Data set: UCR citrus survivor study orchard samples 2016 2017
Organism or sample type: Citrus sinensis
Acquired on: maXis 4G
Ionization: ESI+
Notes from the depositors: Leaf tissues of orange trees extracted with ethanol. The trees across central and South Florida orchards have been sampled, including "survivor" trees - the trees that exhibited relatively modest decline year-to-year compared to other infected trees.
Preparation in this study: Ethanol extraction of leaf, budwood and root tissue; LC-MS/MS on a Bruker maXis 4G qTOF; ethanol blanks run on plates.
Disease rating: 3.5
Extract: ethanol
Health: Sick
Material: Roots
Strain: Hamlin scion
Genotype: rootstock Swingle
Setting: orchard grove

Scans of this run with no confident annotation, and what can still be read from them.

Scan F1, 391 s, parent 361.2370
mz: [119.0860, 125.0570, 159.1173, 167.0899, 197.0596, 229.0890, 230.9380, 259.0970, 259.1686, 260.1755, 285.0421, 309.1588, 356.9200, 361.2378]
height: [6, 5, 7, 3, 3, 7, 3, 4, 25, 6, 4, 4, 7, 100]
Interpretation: Tentative composition C22H33O4+.

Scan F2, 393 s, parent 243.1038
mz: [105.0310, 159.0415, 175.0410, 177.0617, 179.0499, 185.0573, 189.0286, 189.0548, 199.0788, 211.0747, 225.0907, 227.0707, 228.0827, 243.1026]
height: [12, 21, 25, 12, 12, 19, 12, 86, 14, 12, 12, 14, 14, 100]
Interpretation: Composition C15H15O3+; not identified further. This scan alone may not settle the call.
Possible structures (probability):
- Auraptenol, C=C(C)C(O)Cc1c(OC)ccc2ccc(=O)oc12 as [M+H-H2O]+ (0.19)
- Meranzin, COc1ccc2ccc(=O)oc2c1CC(O)C(C)(C)O as [M+H-2H2O]+ (0.06)
- Micromarin F, COc1ccc2ccc(=O)oc2c1CC=C(C)CO as [M+H-H2O]+ (0.03)
- other (0.72)
Assigned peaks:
- m/z 243.1026 C15H15O3+ (precursor)
- m/z 227.0707 C14H11O3+
- m/z 225.0907 C15H13O2+
- m/z 211.0747 C14H11O2+
- m/z 189.0548 C11H9O3+
- m/z 179.0499 C13H7O+
- m/z 175.0410 C10H7O3+

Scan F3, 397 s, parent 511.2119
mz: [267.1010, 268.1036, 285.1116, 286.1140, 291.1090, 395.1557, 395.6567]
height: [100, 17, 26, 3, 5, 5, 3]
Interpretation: Tentative composition C30H32NaO6+.

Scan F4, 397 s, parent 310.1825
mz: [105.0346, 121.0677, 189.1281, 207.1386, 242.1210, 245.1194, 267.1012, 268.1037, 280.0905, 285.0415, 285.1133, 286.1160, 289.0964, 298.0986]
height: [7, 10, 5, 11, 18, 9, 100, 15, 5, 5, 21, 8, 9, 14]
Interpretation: Tentative composition C20H24NO2+. This scan alone may not settle the call. Some main peaks are unassigned, so the spectrum may be mixed.

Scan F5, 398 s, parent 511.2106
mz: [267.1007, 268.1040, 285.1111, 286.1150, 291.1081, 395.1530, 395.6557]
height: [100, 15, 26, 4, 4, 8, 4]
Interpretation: Tentative composition C30H32NaO6+.
Assigned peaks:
- m/z 395.1530 C23H23O6+

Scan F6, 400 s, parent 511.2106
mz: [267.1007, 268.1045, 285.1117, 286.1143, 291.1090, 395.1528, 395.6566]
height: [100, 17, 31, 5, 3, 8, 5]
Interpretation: Tentative composition C30H32NaO6+.
Assigned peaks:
- m/z 395.1528 C23H23O6+

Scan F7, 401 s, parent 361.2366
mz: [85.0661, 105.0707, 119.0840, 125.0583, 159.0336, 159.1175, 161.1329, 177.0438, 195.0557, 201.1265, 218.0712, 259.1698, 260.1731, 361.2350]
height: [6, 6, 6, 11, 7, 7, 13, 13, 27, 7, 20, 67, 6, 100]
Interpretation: Ion C20H34NaO4+, likely [M+Na]+ of C20H34O4; structure open.
Assigned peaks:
- m/z 361.2350 C20H34NaO4+ (precursor)
- m/z 201.1265 C12H18NaO+
- m/z 161.1329 C12H17+
- m/z 159.1175 C12H15+
- m/z 125.0583 C5H10NaO2+
- m/z 105.0707 C8H9+
- m/z 85.0661 C5H9O+

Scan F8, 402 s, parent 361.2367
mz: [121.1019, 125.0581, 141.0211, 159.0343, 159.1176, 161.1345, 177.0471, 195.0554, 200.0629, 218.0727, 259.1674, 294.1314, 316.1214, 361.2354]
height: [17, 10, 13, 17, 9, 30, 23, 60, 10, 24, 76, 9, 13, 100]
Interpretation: Tentative composition C20H34NaO4+. This scan alone may not settle the call.

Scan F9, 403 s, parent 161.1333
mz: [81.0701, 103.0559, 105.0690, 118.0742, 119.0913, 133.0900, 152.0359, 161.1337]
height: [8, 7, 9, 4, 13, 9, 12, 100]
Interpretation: Composition C12H17+; not identified further. This scan alone may not settle the call.

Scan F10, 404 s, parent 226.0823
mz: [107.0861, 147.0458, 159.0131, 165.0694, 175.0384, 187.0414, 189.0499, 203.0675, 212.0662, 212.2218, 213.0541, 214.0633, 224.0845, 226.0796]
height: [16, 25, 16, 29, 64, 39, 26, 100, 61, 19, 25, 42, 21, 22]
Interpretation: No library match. No formula scored well.

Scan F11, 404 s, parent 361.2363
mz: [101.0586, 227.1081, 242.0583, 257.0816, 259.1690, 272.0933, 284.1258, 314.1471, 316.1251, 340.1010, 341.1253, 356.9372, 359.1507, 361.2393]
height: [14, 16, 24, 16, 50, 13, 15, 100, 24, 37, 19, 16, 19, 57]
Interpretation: Composition C20H34NaO4+; not identified further. This scan alone may not settle the call. Some main peaks are unassigned, so the spectrum may be mixed.

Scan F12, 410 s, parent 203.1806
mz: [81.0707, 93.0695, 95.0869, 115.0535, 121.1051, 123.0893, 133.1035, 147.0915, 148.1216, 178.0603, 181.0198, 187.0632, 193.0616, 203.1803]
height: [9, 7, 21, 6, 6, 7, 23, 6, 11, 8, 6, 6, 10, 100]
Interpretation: Tentative composition C15H23+.

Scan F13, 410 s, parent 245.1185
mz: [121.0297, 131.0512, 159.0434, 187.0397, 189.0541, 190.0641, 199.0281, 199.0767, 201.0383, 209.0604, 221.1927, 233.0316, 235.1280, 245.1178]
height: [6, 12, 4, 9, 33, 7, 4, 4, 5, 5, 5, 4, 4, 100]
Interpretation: Tentatively Osthole, COc1ccc2ccc(=O)oc2c1CC=C(C)C (C15H16O3, [M+H]+).

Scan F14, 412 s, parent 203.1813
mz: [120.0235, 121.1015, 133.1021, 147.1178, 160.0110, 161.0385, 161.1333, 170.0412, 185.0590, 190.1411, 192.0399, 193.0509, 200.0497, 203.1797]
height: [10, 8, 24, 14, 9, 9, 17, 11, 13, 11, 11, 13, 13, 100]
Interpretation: Composition C15H23+; not identified further. This scan alone may not settle the call.

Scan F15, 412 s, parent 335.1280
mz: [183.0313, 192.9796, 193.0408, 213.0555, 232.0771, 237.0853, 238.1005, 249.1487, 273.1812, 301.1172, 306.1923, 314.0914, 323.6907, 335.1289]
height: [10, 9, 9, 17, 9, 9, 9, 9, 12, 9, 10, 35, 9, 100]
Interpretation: Tentative composition C19H20NaO4+. This ion alone may not settle the call.

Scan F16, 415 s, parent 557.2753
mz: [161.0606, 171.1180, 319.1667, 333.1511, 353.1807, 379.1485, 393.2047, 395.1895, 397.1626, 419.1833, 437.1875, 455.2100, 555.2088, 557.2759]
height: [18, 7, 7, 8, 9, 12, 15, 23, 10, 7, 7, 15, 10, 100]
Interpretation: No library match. No formula scored well. Fragments with one fitting formula: 171.1180 C13H15+.

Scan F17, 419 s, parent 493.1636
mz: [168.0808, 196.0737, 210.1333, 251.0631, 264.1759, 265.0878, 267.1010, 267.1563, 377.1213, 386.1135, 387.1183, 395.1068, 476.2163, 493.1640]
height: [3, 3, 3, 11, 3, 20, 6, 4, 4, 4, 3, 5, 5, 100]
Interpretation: Tentative composition C29H26NaO6+. This scan alone may not settle the call.

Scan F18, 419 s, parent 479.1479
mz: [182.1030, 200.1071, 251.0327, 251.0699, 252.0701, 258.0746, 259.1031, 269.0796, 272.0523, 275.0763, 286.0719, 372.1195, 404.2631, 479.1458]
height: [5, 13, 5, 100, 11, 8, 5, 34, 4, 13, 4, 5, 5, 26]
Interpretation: Composition C28H24NaO6+; not identified further. This scan alone may not settle the call.
Assigned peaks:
- m/z 479.1458 C28H24NaO6+ (precursor)
- m/z 269.0796 C14H14NaO4+
- m/z 251.0327 C13H8NaO4+

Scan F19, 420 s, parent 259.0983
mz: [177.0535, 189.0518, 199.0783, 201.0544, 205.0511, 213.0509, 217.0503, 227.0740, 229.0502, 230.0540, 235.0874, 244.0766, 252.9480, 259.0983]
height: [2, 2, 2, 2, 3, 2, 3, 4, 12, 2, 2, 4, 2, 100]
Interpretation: Ion C15H15O4+, likely [M+H]+ of C15H14O4; structure open. This scan alone may not settle the call.
Possible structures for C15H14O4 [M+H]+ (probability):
- Xanthoxyletin, COc1c2c(cc3oc(=O)ccc13)OC(C)(C)C=C2 (0.14)
- 5-Methoxyseselin, COc1cc2c(c3oc(=O)ccc13)C=CC(C)(C)O2 (0.06)
- Alloxanthoxyletin, COc1cc2oc(=O)ccc2c2c1C=CC(C)(C)O2 (0.06)
- other (0.74)
Assigned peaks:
- m/z 259.0983 C15H15O4+ (precursor)
- m/z 229.0502 C13H9O4+
- m/z 217.0503 C12H9O4+
- m/z 205.0511 C11H9O4+
- m/z 201.0544 C12H9O3+

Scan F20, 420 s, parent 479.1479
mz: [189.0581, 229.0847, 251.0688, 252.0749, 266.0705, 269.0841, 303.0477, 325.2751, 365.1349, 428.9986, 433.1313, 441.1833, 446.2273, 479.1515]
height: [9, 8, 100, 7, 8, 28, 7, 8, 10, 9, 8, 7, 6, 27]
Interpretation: Composition C28H24NaO6+; not identified further. This scan alone may not settle the call.
Assigned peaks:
- m/z 479.1515 C28H24NaO6+ (precursor)
- m/z 269.0841 C16H13O4+
- m/z 251.0688 C14H12NaO3+
- m/z 229.0847 C12H14NaO3+

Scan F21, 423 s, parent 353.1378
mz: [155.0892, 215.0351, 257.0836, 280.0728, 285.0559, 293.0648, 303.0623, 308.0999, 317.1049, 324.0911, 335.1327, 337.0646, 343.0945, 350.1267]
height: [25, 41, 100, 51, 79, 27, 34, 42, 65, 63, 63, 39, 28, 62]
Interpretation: Tentative composition C21H21O5+. Some main peaks are unassigned, so the spectrum may be mixed.

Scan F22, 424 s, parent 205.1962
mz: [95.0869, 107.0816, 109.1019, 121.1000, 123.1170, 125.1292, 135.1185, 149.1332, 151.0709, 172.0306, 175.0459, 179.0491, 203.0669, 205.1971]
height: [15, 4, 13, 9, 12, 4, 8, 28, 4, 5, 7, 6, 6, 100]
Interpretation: Composition C15H25+; not identified further.

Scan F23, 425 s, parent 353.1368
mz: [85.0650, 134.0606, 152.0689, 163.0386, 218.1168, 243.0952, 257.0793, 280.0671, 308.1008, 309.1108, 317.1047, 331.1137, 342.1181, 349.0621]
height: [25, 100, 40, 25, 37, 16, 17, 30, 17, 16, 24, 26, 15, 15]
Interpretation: Tentative composition C22H17N4O+. This scan alone may not settle the call. Some main peaks are unassigned, so the spectrum may be mixed.

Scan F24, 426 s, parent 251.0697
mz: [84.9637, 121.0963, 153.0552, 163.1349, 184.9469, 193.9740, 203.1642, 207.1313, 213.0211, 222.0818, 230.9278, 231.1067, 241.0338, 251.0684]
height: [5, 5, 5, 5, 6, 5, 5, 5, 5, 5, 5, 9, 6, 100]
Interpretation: Composition C14H12NaO3+; not identified further. This ion alone may not settle the call.

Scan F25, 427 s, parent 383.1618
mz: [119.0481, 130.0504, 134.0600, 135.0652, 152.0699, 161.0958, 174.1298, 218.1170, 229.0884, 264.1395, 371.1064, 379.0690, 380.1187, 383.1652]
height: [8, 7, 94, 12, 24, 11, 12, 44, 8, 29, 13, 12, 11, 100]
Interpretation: Tentative composition C21H23N2O5+. This scan alone may not settle the call.
Assigned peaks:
- m/z 383.1652 C21H23N2O5+ (precursor)
- m/z 264.1395 C18H18NO+
- m/z 229.0884 C14H13O3+
- m/z 218.1170 C13H16NO2+
- m/z 174.1298 C12H16N+
- m/z 161.0958 C11H13O+
- m/z 134.0600 C8H8NO+
- m/z 130.0504 C5H8NO3+

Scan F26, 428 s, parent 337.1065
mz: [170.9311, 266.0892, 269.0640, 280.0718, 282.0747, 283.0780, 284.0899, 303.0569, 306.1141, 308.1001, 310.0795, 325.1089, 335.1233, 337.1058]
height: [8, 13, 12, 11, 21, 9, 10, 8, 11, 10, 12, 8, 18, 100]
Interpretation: Tentative composition C18H18NaO5+. This ion alone may not settle the call.

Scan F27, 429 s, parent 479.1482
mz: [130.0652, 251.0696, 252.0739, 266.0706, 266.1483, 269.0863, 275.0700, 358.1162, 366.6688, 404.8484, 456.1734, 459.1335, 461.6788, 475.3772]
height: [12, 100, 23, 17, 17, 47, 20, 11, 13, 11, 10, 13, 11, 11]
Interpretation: Composition C28H24NaO6+; not identified further. This scan alone may not settle the call.

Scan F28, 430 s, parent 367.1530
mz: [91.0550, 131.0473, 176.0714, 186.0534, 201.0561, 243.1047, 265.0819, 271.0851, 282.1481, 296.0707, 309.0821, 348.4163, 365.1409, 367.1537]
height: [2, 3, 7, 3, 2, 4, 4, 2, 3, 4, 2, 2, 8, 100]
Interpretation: Tentative composition C20H24NaO5+. This scan alone may not settle the call.

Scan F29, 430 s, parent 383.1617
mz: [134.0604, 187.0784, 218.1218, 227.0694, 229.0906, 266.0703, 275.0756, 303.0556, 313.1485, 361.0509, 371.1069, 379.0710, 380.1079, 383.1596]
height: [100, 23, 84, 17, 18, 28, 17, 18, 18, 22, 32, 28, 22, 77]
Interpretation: Tentative composition C21H23N2O5+. This scan alone may not settle the call. Some main peaks are unassigned, so the spectrum may be mixed.
